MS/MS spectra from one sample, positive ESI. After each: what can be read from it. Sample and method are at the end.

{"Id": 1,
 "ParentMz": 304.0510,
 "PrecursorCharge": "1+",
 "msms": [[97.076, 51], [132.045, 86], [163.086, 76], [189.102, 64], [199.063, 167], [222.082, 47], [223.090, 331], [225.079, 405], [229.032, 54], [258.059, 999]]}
Fragments with one fitting formula: 97.076 C5H9N2+. Ranked ion formulas (unconfirmed): C11H15ClN3O3S+ (100% of fragment height). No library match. Observed at 221 s.

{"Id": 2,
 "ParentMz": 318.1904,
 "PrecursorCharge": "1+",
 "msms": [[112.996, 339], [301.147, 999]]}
Composition C15H28NO6+; not identified further. This scan alone may not settle the call. Much of the strong signal is not assigned to this ion. Observed at 223 s.

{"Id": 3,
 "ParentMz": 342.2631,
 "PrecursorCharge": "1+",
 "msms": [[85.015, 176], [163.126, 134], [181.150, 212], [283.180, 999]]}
Composition C19H36NO4+; not identified further. This scan alone may not settle the call. Observed at 231 s.

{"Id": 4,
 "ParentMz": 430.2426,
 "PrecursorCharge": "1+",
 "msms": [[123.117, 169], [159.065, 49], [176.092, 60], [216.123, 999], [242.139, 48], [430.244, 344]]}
[M+H]+ of C21H35NO8, probably COC(=O)CCC(=O)OCCN1C(C)(C)CC(OC(=O)CCC(=O)OC)CC1(C)C. Class: Carboxylic acids and derivatives. Observed at 231 s.
Structure candidates for C21H35NO8 [M+H]+, most likely first: COC(=O)CCC(=O)OCCN1C(C)(C)CC(OC(=O)CCC(=O)OC)CC1(C)C (76%); none of these (24%)

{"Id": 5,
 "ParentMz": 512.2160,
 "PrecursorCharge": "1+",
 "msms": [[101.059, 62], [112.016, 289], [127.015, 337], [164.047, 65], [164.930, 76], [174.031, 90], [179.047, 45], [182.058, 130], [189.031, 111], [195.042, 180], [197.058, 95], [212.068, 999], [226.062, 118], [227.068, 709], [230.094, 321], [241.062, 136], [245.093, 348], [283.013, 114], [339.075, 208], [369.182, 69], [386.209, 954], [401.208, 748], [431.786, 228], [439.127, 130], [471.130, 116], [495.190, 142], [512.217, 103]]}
Precursor loses NH3 to 495.190. Fragments with one fitting formula: 101.059 C5H9O2+. Ranked ion formulas (unconfirmed): C21H40NO9P2+ (92% of fragment height). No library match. Observed at 241 s.

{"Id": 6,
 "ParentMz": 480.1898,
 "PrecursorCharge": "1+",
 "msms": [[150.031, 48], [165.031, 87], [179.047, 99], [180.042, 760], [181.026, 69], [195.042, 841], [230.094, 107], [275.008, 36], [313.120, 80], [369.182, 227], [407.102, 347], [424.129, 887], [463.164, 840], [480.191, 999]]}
Precursor loses NH3 to 463.164, C4H8 to 424.129. Formula: undetermined. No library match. Observed at 242 s.

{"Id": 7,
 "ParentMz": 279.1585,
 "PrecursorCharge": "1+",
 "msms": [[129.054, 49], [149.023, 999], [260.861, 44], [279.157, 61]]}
Assigned ions: 149.023 C8H5O3+, 129.054 C6H9O3+. Ion C16H23O4+, likely [M+H]+ of C16H22O4; structure open. Observed at 245 s.
Structure candidates for C16H22O4 [M+H]+, most likely first: Dibutyl phthalate, CCCCOC(=O)c1ccccc1C(=O)OCCCC (30%); MEHP, CCCCC(CC)COC(=O)c1ccccc1C(=O)O (11%); Diisobutyl phthalate, CC(C)COC(=O)c1ccccc1C(=O)OCC(C)C (10%); Octyl hydrogen phthalate, CCCCCCCCOC(=O)c1ccccc1C(=O)O (6%); none of these (43%)

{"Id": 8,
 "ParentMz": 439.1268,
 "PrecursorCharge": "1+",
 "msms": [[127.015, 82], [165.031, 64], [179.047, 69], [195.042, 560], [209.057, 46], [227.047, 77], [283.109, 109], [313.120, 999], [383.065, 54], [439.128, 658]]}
Ranked ion formulas (unconfirmed): C17H29O9P2+ (100% of fragment height); C22H25NaO6P+ (100% of fragment height). If right, neutral C17H28O9P2, [M+H]+. Assuming C17H29O9P2+: peaks explained: 313.120 C15H22O5P+, 283.109 C14H20O4P+, 195.042 C6H12O5P+, 127.015 C2H8O4P+. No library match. Observed at 253 s.

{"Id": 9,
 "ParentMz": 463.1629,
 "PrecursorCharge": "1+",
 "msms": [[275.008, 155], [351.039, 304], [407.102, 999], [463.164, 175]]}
Precursor loses C4H8 to 407.102. Ranked ion formulas (unconfirmed): C20H33O8P2+ (100% of fragment height); C25H29NaO5P+ (100% of fragment height). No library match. Observed at 254 s.

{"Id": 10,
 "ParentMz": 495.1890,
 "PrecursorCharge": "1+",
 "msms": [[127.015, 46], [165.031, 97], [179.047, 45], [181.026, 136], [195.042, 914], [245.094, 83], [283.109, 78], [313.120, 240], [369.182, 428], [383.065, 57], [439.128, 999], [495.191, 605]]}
Precursor loses C4H8 to 439.128. Ranked ion formulas (unconfirmed): C21H37O9P2+ (100% of fragment height). If right, neutral C21H36O9P2, [M+H]+. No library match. Observed at 265 s.

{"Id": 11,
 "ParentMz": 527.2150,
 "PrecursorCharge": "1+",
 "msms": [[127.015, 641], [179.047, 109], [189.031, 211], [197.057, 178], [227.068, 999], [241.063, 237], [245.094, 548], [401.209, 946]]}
Fragments: 401.209 C20H34O6P+, 245.094 C11H18O4P+, 227.068 C7H16O6P+, 127.015 C2H8O4P+. Ion C22H41O10P2+, likely [M+H]+ of C22H40O10P2; structure open. Observed at 265 s.
Structure candidates for C22H40O10P2 [M+H]+, most likely first: COP(=O)(OC)OCC(CO)(CO)COP(=O)(OC)Oc1ccc(C(C)(C)C)cc1C(C)(C)C (in silico) (14%); none of these (86%)

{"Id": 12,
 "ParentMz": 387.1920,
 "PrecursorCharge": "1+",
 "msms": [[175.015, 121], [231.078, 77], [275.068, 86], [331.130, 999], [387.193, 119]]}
Precursor loses C4H8 to 331.130. Ranked ion formulas (unconfirmed): C19H32O6P+ (100% of fragment height); C24H28NaO3+ (100% of fragment height). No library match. Observed at 276 s.

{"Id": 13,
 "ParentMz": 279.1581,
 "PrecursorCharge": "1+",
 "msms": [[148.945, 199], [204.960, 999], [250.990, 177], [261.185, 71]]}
Best ion formula, uncertain: C16H23O4+. Much of the strong signal is not assigned to this ion. Observed at 286 s.

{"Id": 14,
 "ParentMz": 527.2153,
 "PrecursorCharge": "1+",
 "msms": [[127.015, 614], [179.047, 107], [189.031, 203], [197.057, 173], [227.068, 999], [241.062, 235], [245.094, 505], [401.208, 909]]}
Fragment formulas: 401.208 C20H34O6P+, 245.094 C11H18O4P+, 227.068 C7H16O6P+, 127.015 C2H8O4P+. Ion C22H41O10P2+, likely [M+H]+ of C22H40O10P2; structure open. Observed at 289 s.
Structure candidates for C22H40O10P2 [M+H]+, most likely first: COP(=O)(OC)OCC(CO)(CO)COP(=O)(OC)Oc1ccc(C(C)(C)C)cc1C(C)(C)C (in silico) (14%); none of these (86%)

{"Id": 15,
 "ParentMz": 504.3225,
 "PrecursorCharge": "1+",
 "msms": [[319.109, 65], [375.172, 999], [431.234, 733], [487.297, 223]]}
Precursor loses NH3 to 487.297. Main product ions: 487.297 C29H44O4P+, 431.234 C25H36O4P+, 375.172 C21H28O4P+. Best ion formula, uncertain: C29H47NO4P+. Observed at 295 s.
Structure candidates for C29H43O4P [M+NH4]+, most likely first: CC(C)(C)c1cc2c(c(C(C)(C)C)c1)OP(=O)(O)Oc1c(cc(C(C)(C)C)cc1C(C)(C)C)C2 (47%); none of these (53%)

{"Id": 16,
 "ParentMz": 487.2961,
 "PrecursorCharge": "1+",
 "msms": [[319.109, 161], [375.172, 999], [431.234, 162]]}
Precursor loses C4H8 to 431.234. Tentatively CC(C)(C)c1cc2c(c(C(C)(C)C)c1)OP(=O)(O)Oc1c(cc(C(C)(C)C)cc1C(C)(C)C)C2 (C29H43O4P, [M+H]+). Observed at 296 s.
Structure candidates for C29H43O4P [M+H]+, most likely first: CC(C)(C)c1cc2c(c(C(C)(C)C)c1)OP(=O)(O)Oc1c(cc(C(C)(C)C)cc1C(C)(C)C)C2 (53%); CC(C)(C)c1ccc2c(C(C)(C)C)c1Cc1c(C(C)(C)C)ccc(c1C(C)(C)C)OP(=O)(O)O2 (4%); COP1(=O)Oc2c(cc(C(C)(C)C)cc2C(C)(C)C)-c2cc(C(C)(C)C)cc(C(C)(C)C)c2O1 (4%); CC(C)(C)c1cc2c(c(C(C)(C)C)c1)Cc1c(cc(C(C)(C)C)cc1C(C)(C)C)OP(=O)(O)O2 (4%); none of these (35%)

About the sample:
Species: Homo sapiens
Mass spectrometer: LTQ Velos ETD
Clinical group: undiagnosed disease patient or family member
Material: cerebrospinal fluid
Method: lipidomics LC-MS/MS positive mode
Project: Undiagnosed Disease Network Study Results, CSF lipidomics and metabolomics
